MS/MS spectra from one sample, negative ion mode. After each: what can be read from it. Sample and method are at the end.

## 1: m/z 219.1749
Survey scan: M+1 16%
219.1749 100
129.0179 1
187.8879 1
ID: Reads as inorganic or metal-containing ion. A better scan would help confirm this. RT 4.1 min. CE 21.5.

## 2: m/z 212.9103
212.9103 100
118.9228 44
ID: Reads as inorganic or metal-containing ion. RT 4.1 min. CE 21.5.

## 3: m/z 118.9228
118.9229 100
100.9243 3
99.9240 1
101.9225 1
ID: Reads as inorganic or metal-containing ion. RT 4.1 min. CE 21.5.

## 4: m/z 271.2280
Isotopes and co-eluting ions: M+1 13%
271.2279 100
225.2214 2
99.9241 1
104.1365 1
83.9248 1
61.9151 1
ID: Composition C16H31O3-; not identified further. RT 4.1 min. CE 21.5.

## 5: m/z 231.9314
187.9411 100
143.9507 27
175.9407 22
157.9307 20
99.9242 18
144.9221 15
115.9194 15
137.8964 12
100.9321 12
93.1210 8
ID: Reads as inorganic or metal-containing ion. RT 4.1 min. CE 21.5.

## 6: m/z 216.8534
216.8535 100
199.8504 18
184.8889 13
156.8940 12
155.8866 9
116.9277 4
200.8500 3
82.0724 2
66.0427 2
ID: Reads as inorganic or metal-containing ion. RT 4.1 min. CE 21.5.

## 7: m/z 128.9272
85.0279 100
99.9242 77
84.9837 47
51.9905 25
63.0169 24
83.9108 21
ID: Reads as inorganic or metal-containing ion. A better scan would help confirm this. The spectrum may be mixed. RT 4.1 min. CE 21.5.

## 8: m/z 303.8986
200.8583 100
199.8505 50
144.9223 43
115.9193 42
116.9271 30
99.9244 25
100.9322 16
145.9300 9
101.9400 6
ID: Reads as inorganic or metal-containing ion. RT 4.1 min. CE 21.5.

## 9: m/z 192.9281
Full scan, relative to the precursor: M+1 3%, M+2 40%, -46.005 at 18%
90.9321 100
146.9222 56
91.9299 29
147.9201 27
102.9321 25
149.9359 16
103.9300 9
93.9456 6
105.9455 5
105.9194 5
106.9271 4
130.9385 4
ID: Reads as inorganic or metal-containing ion. RT 4.1 min. CE 21.5.

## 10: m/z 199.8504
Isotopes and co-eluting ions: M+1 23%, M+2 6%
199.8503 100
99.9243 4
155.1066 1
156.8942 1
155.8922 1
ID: Reads as inorganic or metal-containing ion. RT 4.2 min. CE 21.5.

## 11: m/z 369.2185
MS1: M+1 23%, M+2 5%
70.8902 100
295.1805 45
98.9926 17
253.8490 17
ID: Ion formula probably C22H29N2O3-. A better scan would help confirm this. Some main peaks are unassigned, so the spectrum may be mixed. RT 4.2 min. CE 21.5.

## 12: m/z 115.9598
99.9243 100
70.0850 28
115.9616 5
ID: Reads as inorganic or metal-containing ion. A better scan would help confirm this. The spectrum may be mixed. RT 4.2 min. CE 21.5.

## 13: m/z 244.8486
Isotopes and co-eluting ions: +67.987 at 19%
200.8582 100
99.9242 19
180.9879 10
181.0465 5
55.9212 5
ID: Reads as inorganic or metal-containing ion. A better scan would help confirm this. RT 4.2 min. CE 21.5.

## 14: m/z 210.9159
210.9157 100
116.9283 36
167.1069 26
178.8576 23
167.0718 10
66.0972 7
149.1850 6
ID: Reads as inorganic or metal-containing ion. A better scan would help confirm this. RT 4.2 min. CE 21.5.

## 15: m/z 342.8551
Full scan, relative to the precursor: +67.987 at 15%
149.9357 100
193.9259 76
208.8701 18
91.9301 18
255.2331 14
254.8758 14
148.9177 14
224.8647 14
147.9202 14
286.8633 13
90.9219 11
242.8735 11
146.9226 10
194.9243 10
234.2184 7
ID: Reads as inorganic or metal-containing ion. RT 4.2 min. CE 21.5.

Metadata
Source: Solanum lycopersicum
Mass spectrometer: Thermo Q Exactive Plus Orbitrap
Strain: Moneymaker
Treatment: control (no waterlogging)
Extract: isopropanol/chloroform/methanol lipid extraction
Material: roots
Method: C30 reversed phase, negative mode
Sample: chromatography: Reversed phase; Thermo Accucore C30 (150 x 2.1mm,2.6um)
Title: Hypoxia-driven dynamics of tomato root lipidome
